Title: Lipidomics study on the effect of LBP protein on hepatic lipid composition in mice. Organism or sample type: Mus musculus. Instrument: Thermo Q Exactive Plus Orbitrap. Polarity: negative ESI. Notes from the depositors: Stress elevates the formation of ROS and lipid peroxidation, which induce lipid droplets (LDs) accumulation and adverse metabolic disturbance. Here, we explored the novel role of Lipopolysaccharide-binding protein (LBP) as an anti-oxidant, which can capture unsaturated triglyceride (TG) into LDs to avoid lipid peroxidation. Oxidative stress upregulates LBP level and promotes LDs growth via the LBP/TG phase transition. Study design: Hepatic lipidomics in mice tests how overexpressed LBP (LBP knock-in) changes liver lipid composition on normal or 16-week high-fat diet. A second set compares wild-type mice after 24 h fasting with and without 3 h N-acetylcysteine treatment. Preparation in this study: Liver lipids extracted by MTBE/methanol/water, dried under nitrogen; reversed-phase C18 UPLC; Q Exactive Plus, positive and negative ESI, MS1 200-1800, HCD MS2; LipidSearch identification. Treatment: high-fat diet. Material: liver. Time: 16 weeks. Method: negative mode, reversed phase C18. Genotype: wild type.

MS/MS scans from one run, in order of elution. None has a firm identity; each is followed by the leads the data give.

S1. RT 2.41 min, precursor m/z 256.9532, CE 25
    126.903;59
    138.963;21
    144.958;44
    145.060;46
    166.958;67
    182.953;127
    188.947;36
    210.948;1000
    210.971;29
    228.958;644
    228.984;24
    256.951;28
Reads as inorganic or metal-containing ion. (p = 0.80)

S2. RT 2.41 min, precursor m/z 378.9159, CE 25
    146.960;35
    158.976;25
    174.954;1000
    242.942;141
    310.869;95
Reads as inorganic or metal-containing ion. (p = 0.80)

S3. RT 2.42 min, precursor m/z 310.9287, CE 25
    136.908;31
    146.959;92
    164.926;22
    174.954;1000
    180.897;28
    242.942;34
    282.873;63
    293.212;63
Reads as inorganic or metal-containing ion. (p = 0.80)

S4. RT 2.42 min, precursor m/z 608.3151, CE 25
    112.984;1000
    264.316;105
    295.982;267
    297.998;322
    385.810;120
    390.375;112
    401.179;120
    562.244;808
Composition C26H50F3NO9P-; not identified further. Another ion of the same compound would help confirm this.

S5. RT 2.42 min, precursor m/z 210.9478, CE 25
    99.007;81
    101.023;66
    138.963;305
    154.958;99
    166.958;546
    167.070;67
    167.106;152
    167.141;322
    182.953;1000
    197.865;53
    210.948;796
Reads as inorganic or metal-containing ion. (p = 0.80) The spectrum may be mixed.

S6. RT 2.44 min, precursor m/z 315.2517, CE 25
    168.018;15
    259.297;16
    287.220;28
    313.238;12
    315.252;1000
Tentative composition C18H35O4-.

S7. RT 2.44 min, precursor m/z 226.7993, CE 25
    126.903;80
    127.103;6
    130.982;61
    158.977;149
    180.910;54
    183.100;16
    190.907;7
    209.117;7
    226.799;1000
Reads as inorganic or metal-containing ion. (p = 0.80)

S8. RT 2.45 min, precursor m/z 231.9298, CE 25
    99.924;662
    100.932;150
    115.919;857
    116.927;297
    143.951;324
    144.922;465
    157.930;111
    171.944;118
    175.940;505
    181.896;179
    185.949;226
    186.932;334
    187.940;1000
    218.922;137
Reads as inorganic or metal-containing ion. (p = 0.80)

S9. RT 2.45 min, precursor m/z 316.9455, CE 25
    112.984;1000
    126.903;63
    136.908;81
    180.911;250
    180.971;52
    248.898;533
Reads as inorganic or metal-containing ion. (p = 0.80) The spectrum may be mixed.

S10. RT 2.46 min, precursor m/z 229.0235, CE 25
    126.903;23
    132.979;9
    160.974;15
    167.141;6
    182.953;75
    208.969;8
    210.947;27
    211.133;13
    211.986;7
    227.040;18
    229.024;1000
Reads as inorganic or metal-containing ion. (p = 0.80)

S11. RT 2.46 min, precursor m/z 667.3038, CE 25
    152.993;86
    168.032;27
    174.955;45
    231.117;24
    241.009;49
    242.942;33
    283.262;120 [C18H35O2-]
    315.047;73
    419.254;44
    599.317;1000 [C27H52O12P- (loss of CHNaO2)]
    599.427;38
Likely the lipid LPI 18:0 (C27H53O12P, [M-H+HCOONa]-). Another ion of the same compound would help confirm this. (p = 0.79)

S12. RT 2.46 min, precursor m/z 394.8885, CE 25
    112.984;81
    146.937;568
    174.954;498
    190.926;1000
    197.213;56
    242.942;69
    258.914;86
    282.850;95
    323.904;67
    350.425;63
Reads as inorganic or metal-containing ion. (p = 0.80)

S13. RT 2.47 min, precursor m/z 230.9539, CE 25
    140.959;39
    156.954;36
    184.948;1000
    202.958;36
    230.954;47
Reads as inorganic or metal-containing ion. (p = 0.80)

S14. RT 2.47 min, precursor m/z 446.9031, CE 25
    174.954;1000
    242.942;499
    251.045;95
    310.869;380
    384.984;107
Reads as inorganic or metal-containing ion. (p = 0.80)

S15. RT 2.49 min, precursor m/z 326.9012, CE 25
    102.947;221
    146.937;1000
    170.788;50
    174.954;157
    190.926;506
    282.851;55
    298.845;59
Reads as inorganic or metal-containing ion. (p = 0.80)
